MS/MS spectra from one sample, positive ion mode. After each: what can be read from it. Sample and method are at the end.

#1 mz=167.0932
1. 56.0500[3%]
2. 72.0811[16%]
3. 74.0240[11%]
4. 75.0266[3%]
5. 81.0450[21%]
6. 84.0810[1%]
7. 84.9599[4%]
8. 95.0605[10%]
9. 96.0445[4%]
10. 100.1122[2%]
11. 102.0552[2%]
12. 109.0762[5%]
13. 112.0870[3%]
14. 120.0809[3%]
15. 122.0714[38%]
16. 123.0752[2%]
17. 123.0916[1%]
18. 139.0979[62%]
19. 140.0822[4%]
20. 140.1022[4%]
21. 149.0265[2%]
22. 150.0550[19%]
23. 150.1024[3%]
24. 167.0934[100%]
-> C7H11N4O+; most likely C7H10N4O as [M+H]+. No structure assigned. Confidence 0.84. It comes off at 17 s.
Peak formulas, by exact mass: 56.0500 C3H6N+; 72.0811 C4H10N+ (C3HN3O lost); 81.0450 C4H5N2+ (C3H6N2O lost); 95.0605 C5H7N2+ (C2H4N2O lost); 96.0445 C5H6NO+ (C2H5N3 lost); 109.0762 C6H9N2+ (CH2N2O lost); 112.0870 C5H10N3+ (C2HNO lost); 122.0714 C6H8N3+ (CH3NO lost); 139.0979 C6H11N4+ (CO lost); 140.0822 C6H10N3O+ (HCN lost); 167.0934 C7H11N4O+ (precursor)
Structure candidates for C7H10N4O [M+H]+, most likely first: 0.23 4-amino-5-formamidomethyl-2-methylpyrimidine, Cc1ncc(CNC=O)c(N)n1; 0.77 not listed

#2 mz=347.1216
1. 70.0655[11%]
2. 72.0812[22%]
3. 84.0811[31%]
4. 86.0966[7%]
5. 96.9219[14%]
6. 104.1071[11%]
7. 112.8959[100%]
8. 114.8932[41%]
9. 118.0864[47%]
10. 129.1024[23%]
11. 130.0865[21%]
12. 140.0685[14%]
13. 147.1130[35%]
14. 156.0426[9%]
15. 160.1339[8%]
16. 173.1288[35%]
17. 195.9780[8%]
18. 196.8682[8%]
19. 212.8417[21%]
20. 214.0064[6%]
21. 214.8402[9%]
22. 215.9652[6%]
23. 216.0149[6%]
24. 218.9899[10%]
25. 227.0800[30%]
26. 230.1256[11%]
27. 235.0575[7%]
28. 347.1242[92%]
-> Fragments with one fitting formula: 160.1339 C8H18NO2+, 147.1130 C6H15N2O2+, 130.0865 C6H12NO2+, 118.0864 C5H12NO2+, 104.1071 C5H14NO+, 86.0966 C5H12N+, 84.0811 C5H10N+, 72.0812 C4H10N+, 70.0655 C4H8N+. Formula: undetermined. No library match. It comes off at 16 s.

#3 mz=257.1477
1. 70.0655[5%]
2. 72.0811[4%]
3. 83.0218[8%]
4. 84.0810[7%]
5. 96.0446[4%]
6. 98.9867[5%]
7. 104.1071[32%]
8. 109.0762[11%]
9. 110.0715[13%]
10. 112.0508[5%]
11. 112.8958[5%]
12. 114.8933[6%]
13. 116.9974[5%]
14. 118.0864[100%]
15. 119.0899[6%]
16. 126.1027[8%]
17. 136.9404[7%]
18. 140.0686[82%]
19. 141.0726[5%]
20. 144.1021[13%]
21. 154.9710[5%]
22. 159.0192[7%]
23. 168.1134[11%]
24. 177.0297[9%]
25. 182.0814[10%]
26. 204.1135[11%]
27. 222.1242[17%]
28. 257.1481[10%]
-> Best ion formula, uncertain: C10H22N2NaO4+. A better scan would help confirm this. Confidence 0.86. It comes off at 17 s.
Peak formulas, by exact mass: 70.0655 C4H8N+; 72.0811 C4H10N+; 84.0810 C5H10N+; 96.0446 C5H6NO+; 104.1071 C5H14NO+; 109.0762 C6H9N2+; 118.0864 C5H12NO2+; 140.0686 C5H11NNaO2+; 144.1021 C7H14NO2+; 257.1481 C10H22N2NaO4+ (precursor)

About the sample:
Organism or sample type: Mus musculus
Instrument: QExactive
Material: feces
Time: 1 week
Strain: DBA/2J
Study: Mouse Paroxetine administration
